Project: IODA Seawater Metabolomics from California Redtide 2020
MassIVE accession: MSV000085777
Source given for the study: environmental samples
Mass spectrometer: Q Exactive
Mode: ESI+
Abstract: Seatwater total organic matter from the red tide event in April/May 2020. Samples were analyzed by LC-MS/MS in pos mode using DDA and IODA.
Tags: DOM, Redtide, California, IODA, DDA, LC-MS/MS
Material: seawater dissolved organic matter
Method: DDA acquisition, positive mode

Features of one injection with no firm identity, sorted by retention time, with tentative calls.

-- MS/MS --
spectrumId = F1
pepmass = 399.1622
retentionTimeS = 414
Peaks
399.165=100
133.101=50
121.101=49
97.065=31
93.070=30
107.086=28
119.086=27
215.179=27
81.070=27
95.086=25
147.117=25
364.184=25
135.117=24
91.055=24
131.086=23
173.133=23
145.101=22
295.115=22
Likely formula C17H28O9 ([M+Na]+, ion C17H28NaO9+). Likely class: Carboxylic acids and derivatives. This scan alone may not settle the call.
Ranked candidates for C17H28O9 [M+Na]+: COC(=O)CC(C)OC(=O)CC(C)OC(=O)CC(C)OC(=O)CC(C)O (in silico) (0.13); not listed (0.87)
Peaks: 399.165: precursor; 295.115: C13H20NaO6+; 173.133: C13H17+; 147.117: C11H15+; 145.101: C11H13+; 135.117: C10H15+; 133.101: C10H13+; 131.086: C10H11+; 121.101: C9H13+; 119.086: C9H11+; 107.086: C8H11+; 97.065: C6H9O+; 95.086: C7H11+; 93.070: C7H9+; 91.055: C7H7+; 81.070: C6H9+

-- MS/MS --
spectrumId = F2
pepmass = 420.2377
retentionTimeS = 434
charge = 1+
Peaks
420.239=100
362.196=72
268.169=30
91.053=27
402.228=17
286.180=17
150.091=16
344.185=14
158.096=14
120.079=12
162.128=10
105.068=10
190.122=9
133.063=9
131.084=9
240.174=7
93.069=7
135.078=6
Likely formula C23H33NO6 ([M+H]+, ion C23H34NO6+).
Peaks: 420.239: precursor; 402.228: C23H32NO5+ (H2O lost); 362.196: C20H28NO5+ (C3H6O lost); 344.185: C20H26NO4+ (C3H8O2 lost); 286.180: C18H24NO2+; 268.169: C18H22NO+; 240.174: C17H22N+; 190.122: C12H16NO+; 162.128: C11H16N+; 158.096: C11H12N+; 150.091: C9H12NO+

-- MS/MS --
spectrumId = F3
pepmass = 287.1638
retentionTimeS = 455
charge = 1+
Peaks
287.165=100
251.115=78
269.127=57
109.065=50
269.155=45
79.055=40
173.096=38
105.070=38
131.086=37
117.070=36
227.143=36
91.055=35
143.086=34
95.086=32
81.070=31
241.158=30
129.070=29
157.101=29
Ion formula C18H23O3+; adduct and structure open.
Peaks: 287.165: precursor; 269.155: C18H21O2+ (H2O lost); 241.158: C17H21O+ (CH2O2 lost); 227.143: C16H19O+ (C2H4O2 lost); 173.096: C12H13O+; 157.101: C12H13+; 143.086: C11H11+; 131.086: C10H11+; 129.070: C10H9+; 117.070: C9H9+; 109.065: C7H9O+; 105.070: C8H9+; 95.086: C7H11+; 91.055: C7H7+; 81.070: C6H9+; 79.055: C6H7+
